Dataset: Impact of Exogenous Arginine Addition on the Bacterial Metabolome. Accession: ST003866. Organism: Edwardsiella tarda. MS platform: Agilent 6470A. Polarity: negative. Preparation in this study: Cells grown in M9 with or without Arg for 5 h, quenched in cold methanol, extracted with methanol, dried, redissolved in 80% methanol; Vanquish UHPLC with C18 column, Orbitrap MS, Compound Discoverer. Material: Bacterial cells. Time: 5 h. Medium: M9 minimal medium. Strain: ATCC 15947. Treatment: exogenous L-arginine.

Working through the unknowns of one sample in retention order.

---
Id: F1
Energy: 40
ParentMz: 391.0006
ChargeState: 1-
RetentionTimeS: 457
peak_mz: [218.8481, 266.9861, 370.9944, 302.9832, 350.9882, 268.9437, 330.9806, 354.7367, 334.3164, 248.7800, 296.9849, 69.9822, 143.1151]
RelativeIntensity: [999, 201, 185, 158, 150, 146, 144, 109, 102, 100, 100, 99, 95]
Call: Likely inorganic or metal-containing ion. Estimated probability 0.65.

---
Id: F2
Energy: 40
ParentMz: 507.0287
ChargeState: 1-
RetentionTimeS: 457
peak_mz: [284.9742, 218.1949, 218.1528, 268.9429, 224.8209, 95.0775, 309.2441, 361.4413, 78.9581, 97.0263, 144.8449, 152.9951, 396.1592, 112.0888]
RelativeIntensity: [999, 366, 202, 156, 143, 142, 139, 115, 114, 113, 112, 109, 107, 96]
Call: Likely inorganic or metal-containing ion. Estimated probability 0.80. The spectrum may be mixed.

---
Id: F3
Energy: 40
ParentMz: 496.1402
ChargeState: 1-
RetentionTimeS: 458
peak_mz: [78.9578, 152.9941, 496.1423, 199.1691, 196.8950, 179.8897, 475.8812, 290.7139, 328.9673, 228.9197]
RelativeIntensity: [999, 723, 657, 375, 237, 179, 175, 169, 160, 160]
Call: Candidate ion formulas, none certain: C22H27NO10P- (score 0.15, explains 57%).

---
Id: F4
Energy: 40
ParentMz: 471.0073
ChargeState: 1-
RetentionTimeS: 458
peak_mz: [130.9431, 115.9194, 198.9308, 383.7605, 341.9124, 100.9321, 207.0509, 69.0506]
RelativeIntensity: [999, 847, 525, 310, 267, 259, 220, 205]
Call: Likely inorganic or metal-containing ion. Estimated probability 0.65. The spectrum may be mixed.

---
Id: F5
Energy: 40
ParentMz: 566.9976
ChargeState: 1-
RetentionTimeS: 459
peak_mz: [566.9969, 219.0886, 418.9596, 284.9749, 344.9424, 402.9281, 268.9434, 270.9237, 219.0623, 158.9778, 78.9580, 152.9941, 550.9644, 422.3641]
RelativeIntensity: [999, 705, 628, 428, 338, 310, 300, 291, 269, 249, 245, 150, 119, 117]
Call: Likely inorganic or metal-containing ion. Estimated probability 0.80.

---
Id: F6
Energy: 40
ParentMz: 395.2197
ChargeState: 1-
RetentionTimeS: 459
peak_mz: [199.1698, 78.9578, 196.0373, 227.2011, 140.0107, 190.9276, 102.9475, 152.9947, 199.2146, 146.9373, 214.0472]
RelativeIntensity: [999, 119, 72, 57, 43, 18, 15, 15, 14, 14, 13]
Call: Ion C18H36O7P-, likely [M-H]- of C18H37O7P; structure open. This scan alone may not settle the call. Estimated probability 0.90. The spectrum may be mixed.
Ranked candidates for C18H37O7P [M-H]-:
- CCCCCCCCCCCCCC(=O)OCC(O)COP(=O)(O)OC (in silico), p=0.11
- (2-methoxy-3-phosphonooxypropyl) tetradecanoate, CCCCCCCCCCCCCC(=O)OCC(COP(=O)(O)O)OC, p=0.04
- CCCCCCCCCCCCCC(=O)OC(CO)COP(=O)(O)OC (in silico), p=0.04
- other, p=0.81
Annotated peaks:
- 227.2011 C14H27O2-
- 199.1698 C12H23O2-
- 78.9578 O3P-

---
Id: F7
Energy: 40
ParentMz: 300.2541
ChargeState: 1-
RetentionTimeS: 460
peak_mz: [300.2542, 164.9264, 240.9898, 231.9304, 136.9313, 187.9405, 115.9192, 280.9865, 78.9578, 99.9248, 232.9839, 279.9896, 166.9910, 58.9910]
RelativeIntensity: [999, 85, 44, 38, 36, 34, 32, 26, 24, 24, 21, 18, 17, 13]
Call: Ion formula probably C17H34NO3-. This scan alone may not settle the call.

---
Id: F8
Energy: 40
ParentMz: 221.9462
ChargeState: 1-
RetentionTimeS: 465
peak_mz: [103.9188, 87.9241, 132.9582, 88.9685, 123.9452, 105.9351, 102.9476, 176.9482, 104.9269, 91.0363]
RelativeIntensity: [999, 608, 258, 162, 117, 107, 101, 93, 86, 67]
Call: Likely inorganic or metal-containing ion. Estimated probability 0.80.

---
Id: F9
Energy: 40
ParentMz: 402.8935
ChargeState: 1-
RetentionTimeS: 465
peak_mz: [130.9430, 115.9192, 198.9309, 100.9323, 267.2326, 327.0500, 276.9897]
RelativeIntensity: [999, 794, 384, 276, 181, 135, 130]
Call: Likely inorganic or metal-containing ion. Estimated probability 0.80. The spectrum may be mixed.

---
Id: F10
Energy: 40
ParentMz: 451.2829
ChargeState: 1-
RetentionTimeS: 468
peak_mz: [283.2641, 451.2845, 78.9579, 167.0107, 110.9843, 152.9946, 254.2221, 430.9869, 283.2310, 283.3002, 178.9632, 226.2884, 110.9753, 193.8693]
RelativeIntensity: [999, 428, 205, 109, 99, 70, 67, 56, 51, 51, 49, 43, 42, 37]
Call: Tentatively CCCCCCCCCCCCCCCCCC(=O)OCC(O)COP(=O)(O)OC or a related isomer (C22H45O7P, [M-H]-). Estimated probability 0.69.
Ranked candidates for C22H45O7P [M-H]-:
- CCCCCCCCCCCCCCCCCC(=O)OCC(O)COP(=O)(O)OC, p=0.69
- CCCCCCCCCCCCCCCCCC(=O)OC(CO)COP(=O)(O)OC (in silico), p=0.03
- other, p=0.28
Annotated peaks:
- 451.2845 C22H44O7P- precursor
- 283.3002 C19H39O-
- 283.2641 C18H35O2-
- 167.0107 C4H8O5P-
- 152.9946 C3H6O5P-
- 110.9843 CH4O4P-
- 78.9579 O3P-

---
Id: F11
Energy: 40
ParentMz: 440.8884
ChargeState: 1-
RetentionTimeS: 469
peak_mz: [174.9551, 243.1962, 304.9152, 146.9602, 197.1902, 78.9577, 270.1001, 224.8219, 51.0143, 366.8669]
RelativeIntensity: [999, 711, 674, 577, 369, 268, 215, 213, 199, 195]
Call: Likely inorganic or metal-containing ion. Estimated probability 0.65. The spectrum may be mixed.

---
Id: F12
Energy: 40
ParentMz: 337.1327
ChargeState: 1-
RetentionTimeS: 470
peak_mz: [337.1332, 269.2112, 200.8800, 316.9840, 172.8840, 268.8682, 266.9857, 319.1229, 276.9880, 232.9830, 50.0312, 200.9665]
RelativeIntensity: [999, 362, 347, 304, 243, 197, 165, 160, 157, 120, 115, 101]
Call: Ion formula probably C15H27ClO4P-. This ion alone may not settle the call. Much of the strong signal is not assigned to this ion. The spectrum may be mixed.

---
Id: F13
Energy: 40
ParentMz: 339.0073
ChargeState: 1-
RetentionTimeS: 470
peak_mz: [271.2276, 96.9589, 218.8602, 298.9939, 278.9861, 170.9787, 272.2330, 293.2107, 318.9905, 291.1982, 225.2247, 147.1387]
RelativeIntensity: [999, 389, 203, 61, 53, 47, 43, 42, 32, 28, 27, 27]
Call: Likely inorganic or metal-containing ion. This scan alone may not settle the call. Estimated probability 0.78. The spectrum may be mixed.

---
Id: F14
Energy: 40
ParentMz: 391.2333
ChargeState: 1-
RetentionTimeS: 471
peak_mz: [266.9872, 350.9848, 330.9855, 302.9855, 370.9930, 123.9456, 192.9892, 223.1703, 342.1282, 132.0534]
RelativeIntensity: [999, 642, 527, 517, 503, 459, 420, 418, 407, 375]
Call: Ion formula probably C19H35O8-. Much of the strong signal is not assigned to this ion. The spectrum may be mixed.

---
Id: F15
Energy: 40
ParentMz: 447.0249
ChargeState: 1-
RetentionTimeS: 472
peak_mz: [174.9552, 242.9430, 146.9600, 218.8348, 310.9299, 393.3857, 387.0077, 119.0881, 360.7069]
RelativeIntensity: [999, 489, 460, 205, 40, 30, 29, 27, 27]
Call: Likely inorganic or metal-containing ion. Estimated probability 0.80. The spectrum may be mixed.

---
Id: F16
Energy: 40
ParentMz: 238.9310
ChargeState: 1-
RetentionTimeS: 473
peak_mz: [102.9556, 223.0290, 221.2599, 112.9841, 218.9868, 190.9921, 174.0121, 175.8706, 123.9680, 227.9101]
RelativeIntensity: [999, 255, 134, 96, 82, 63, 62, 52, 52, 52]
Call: Reads as salt cluster ion (C3H3O6ClNa3-). Estimated probability 0.93.

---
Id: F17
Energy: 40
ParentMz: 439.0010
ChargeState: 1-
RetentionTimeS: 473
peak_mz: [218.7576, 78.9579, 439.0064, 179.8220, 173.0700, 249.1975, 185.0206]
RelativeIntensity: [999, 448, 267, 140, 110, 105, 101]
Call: Likely inorganic or metal-containing ion. Estimated probability 0.65. The spectrum may be mixed.

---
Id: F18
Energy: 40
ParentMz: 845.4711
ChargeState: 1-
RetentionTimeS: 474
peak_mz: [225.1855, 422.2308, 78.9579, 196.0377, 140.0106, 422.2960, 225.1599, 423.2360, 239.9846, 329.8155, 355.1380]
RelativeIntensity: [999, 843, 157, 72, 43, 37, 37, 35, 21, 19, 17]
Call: Ion formula probably C38H75N2O14P2-. This ion alone may not settle the call. Estimated probability 0.65.
Annotated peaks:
- 225.1855 C14H25O2-
- 196.0377 C5H11NO5P-
- 140.0106 C2H7NO4P-
- 78.9579 O3P-

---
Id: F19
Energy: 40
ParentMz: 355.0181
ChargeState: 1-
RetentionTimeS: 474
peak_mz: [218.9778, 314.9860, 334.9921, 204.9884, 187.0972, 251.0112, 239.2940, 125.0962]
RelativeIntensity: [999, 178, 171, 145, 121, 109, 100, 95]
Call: Candidate ion formulas, none certain: C10H16N2O6PS2- (score 0.26, explains 91%). The spectrum may be mixed.

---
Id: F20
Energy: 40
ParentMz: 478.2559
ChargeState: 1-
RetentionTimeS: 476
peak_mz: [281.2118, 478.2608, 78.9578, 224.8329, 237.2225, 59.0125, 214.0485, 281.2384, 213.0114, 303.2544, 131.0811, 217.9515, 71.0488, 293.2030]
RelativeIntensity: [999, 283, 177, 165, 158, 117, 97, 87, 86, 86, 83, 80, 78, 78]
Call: Probably PE 17:1, C22H42NO8P, as [M-H]-. This scan alone may not settle the call. Estimated probability 0.83.
Annotated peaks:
- 281.2118 C17H29O3-
- 78.9578 O3P-
- 71.0488 C4H7O-
- 59.0125 C2H3O2-

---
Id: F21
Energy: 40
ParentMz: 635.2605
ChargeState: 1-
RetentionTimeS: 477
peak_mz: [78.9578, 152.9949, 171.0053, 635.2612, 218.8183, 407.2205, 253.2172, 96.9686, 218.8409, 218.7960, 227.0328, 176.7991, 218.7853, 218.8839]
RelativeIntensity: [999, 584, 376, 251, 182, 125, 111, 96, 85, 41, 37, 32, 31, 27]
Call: Candidate ion formulas, none certain: C32H44O11P- (score 0.47, explains 71%).

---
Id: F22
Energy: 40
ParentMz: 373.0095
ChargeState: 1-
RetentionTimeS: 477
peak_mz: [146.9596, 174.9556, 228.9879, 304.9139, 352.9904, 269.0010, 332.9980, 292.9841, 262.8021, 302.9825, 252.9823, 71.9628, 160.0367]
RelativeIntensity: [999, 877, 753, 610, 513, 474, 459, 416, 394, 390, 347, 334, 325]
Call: Likely inorganic or metal-containing ion. Estimated probability 0.65. The spectrum may be mixed.

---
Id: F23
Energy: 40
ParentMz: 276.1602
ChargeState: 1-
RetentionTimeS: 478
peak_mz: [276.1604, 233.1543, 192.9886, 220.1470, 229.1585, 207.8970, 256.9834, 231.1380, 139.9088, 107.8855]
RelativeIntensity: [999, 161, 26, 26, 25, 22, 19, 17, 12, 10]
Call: Mass differences fit HNCO to 233.1543, CH3NO to 231.1380. Candidate ion formulas, none certain: C16H22NO3- (score 0.89, explains 46%). The first would be C16H23NO3 as [M-H]-. Under C16H22NO3-: assigned ions: 233.1543 C15H21O2-, 231.1380 C15H19O2-.

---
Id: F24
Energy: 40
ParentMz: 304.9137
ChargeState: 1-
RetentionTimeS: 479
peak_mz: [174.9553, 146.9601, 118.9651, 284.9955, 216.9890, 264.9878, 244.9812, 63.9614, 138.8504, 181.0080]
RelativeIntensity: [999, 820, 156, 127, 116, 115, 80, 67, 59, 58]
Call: Likely inorganic or metal-containing ion. Estimated probability 0.80. The spectrum may be mixed.

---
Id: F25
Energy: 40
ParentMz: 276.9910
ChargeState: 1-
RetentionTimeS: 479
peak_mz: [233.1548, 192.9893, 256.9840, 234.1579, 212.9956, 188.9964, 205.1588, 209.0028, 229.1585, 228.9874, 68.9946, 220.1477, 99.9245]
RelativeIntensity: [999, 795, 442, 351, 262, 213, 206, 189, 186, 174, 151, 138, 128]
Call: Mass differences fit HF to 256.9840. The spectrum may be mixed.

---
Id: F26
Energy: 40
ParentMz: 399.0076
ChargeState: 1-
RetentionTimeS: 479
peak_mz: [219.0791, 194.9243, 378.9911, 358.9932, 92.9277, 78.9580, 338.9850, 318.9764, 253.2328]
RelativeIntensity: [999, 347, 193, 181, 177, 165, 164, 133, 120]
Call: Likely inorganic or metal-containing ion. This scan alone may not settle the call. Estimated probability 0.78. The spectrum may be mixed.

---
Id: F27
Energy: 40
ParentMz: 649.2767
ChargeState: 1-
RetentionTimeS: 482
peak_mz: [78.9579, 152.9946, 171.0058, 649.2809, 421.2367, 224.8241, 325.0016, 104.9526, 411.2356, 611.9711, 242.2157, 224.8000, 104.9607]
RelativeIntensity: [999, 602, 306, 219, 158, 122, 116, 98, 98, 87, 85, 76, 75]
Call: Candidate ion formulas, none certain: C27H47N4O10P2- (score 0.50, explains 82%).

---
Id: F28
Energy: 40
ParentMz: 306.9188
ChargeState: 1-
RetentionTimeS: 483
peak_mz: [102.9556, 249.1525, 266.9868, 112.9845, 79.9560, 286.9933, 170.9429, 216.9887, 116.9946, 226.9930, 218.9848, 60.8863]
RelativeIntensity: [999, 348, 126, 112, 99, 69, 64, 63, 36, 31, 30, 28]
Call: Likely inorganic or metal-containing ion. Estimated probability 0.80.

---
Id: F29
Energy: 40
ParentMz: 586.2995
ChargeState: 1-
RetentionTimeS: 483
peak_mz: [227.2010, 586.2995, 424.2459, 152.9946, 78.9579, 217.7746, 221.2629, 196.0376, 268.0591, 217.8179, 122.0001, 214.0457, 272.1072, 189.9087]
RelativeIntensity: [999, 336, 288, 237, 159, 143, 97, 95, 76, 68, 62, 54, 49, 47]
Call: Ion formula probably C25H49NO12P-. Estimated probability 0.62.
Ranked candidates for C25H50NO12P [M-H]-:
- CCCCCCCCCCCCCC(=O)OCC(O)COP(=O)(O)OCCNCC1(O)OCC(O)C(O)C1O (in silico), p=0.10
- other, p=0.90
Annotated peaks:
- 586.2995 C25H49NO12P- precursor
- 424.2459 C19H39NO7P-
- 272.1072 C19H14NO-
- 268.0591 C15H10NO4-
- 227.2010 C14H27O2-
- 196.0376 C5H11NO5P-
- 152.9946 C3H6O5P-
- 122.0001 C2H5NO3P-
- 78.9579 O3P-
